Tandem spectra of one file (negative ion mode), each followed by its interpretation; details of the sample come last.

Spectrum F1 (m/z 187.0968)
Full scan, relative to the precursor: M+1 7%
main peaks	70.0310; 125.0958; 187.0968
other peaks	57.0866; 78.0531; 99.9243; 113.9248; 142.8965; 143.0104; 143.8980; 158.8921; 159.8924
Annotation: Reads as inorganic or metal-containing ion. A better scan would help confirm this. Retention time: 1026 s. CE 21.5.

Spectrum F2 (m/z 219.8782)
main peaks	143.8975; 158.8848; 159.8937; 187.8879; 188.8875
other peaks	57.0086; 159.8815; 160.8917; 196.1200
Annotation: Reads as inorganic or metal-containing ion. Retention time: 1027 s. CE 21.5.

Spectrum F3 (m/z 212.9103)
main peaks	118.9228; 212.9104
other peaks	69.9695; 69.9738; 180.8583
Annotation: Reads as inorganic or metal-containing ion. Retention time: 1027 s. CE 21.5.

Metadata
Species: Solanum lycopersicum
MS platform: Thermo Q Exactive Plus Orbitrap
Preparation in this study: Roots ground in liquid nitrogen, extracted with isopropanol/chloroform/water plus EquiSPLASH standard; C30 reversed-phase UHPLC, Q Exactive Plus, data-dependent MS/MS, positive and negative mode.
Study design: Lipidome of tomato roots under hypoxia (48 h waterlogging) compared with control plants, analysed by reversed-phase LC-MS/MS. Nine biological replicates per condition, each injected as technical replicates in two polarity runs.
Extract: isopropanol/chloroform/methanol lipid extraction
Treatment: hypoxia (48 h waterlogging)
Strain: Moneymaker
Method: C30 reversed phase, negative mode
Material: roots
Project: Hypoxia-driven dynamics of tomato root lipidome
